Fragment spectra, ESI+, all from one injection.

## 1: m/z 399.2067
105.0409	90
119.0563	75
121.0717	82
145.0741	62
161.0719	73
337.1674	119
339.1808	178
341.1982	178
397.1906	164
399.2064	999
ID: No formula scored well. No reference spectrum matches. RT 303 s.

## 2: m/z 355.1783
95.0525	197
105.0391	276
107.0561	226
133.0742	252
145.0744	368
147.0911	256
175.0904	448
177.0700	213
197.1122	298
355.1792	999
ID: No formula scored well. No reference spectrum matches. RT 306 s.

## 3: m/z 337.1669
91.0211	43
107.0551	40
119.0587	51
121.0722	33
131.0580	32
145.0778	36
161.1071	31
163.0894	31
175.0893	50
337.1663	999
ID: Fragments with one fitting formula: 161.1071 C10H13N2+. No formula scored well. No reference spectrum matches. RT 307 s.

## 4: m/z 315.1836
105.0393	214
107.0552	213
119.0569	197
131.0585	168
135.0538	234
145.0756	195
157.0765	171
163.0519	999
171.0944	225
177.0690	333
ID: No formula scored well. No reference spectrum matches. RT 309 s.

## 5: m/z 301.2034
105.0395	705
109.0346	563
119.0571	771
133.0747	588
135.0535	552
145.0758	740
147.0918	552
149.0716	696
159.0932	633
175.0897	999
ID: No formula scored well. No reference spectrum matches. RT 311 s.

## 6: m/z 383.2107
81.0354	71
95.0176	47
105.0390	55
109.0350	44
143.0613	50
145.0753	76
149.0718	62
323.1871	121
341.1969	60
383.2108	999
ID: No formula scored well. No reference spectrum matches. RT 318 s.

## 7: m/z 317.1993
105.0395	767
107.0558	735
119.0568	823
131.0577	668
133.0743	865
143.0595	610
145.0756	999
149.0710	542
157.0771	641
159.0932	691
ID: No formula scored well. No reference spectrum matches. RT 319 s.

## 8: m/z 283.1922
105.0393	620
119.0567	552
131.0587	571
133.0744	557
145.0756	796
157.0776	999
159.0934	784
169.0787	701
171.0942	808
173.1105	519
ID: No formula scored well. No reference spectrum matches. RT 323 s.

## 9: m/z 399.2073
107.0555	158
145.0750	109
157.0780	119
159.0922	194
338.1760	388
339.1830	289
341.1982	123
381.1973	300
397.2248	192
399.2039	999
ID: No formula scored well. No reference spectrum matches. RT 324 s.

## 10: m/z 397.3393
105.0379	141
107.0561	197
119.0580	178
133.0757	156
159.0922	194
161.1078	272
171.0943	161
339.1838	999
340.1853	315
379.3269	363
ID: Mass differences fit H2O to 379.3269. Fragments with one fitting formula: 161.1078 C10H13N2+. No formula scored well. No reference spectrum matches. RT 332 s.

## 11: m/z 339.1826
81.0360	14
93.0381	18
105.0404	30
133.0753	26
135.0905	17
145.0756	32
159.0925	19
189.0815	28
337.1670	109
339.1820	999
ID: Formula candidates: C19H23N4O2+, score 0.17. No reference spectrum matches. RT 332 s.

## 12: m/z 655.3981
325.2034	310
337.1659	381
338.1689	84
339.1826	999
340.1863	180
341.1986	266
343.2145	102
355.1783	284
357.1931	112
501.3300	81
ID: Ion C40H56NaO6+, likely [M+Na]+ of C40H56O6; structure open. RT 333 s.

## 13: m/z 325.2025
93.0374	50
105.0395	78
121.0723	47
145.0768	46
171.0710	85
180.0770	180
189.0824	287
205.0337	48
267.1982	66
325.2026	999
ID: No formula scored well. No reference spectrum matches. RT 339 s.

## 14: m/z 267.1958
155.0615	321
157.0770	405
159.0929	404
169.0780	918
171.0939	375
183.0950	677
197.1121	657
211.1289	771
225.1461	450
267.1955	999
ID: No formula scored well. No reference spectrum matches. RT 340 s.

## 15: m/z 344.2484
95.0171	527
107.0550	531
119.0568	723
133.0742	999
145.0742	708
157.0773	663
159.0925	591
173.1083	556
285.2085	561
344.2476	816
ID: No formula scored well. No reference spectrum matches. RT 341 s.

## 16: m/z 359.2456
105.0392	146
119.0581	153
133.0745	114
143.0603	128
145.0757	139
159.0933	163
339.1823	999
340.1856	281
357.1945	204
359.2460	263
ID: No formula scored well. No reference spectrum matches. RT 345 s.

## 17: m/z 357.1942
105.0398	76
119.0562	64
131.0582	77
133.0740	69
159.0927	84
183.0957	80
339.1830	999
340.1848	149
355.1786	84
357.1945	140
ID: Mass differences fit H2O to 339.1830. Formula candidates: C17H30N2O4P+, score 0.53. The first would be C17H29N2O4P as [M+H]+. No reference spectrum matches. RT 345 s.

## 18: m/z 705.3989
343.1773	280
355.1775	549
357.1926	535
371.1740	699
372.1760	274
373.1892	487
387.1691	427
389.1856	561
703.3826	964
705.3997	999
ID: Formula candidates: C34H61N2O11S+, score 0.11. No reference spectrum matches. RT 348 s.

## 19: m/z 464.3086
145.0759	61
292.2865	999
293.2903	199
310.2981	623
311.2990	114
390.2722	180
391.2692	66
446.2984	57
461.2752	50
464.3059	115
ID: No formula scored well. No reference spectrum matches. RT 351 s.

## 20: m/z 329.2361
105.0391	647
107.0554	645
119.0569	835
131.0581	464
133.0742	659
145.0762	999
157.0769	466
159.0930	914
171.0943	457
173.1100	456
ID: No formula scored well. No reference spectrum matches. RT 352 s.

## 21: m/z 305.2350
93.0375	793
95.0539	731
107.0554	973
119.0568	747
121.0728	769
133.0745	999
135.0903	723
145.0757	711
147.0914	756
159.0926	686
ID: No formula scored well. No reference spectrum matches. RT 354 s.

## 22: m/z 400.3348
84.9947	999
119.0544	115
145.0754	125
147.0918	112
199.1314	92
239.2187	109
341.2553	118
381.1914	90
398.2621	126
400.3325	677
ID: No formula scored well. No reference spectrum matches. RT 356 s.

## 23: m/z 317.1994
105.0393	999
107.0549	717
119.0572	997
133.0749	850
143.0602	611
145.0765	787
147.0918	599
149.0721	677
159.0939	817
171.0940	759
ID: No formula scored well. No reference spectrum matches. RT 357 s.

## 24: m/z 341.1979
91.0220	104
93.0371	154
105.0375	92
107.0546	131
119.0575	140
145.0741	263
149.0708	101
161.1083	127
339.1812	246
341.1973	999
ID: No formula scored well. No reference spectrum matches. RT 357 s.

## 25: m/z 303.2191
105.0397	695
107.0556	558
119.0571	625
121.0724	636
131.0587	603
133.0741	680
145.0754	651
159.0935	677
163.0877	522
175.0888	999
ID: No formula scored well. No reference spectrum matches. RT 362 s.

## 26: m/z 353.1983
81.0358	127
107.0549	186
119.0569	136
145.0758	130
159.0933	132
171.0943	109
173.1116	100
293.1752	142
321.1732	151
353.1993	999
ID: No formula scored well. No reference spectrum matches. RT 366 s.

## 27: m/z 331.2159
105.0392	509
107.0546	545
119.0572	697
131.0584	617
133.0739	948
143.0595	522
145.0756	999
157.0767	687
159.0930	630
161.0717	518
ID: No formula scored well. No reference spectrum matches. RT 366 s.

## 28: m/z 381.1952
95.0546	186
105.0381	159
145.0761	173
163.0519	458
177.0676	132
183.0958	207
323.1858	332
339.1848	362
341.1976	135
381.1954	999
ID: Mass differences fit C2H2O to 339.1848. No formula scored well. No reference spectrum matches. RT 368 s.

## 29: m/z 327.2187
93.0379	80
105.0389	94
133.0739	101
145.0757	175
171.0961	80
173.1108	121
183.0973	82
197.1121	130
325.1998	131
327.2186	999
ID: No formula scored well. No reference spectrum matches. RT 370 s.

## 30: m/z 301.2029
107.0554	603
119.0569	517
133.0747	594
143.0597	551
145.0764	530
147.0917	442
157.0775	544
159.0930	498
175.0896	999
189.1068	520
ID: No formula scored well. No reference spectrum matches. RT 372 s.

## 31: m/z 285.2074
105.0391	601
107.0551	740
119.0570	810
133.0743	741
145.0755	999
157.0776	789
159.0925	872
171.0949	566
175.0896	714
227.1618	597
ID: No formula scored well. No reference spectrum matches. RT 372 s.

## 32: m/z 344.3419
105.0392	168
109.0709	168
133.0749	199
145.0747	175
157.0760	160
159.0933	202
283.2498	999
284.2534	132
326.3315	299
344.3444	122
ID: Mass differences fit H2O to 326.3315. No formula scored well. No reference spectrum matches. RT 374 s.

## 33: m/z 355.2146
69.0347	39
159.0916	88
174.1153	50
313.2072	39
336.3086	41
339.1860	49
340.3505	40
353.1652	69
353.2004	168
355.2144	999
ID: No formula scored well. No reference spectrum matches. RT 377 s.

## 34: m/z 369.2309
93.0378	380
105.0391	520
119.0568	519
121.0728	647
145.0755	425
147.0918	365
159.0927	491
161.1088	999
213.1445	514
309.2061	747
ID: No formula scored well. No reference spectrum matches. RT 378 s.

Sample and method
Source: Sarcophyton glaucum
Acquired on: maXis
Preparation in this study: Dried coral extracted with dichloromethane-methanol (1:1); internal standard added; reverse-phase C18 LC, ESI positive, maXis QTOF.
Run details: genotype: clade D; extract: dichloromethane-methanol (1:1); material: soft coral tissue, dried; method: C18 reverse phase, ESI positive, maXis; latitude and longitude as deposited: 7.54 N, 134.47 E
Dataset: Sarcophyton coral samples from Palau
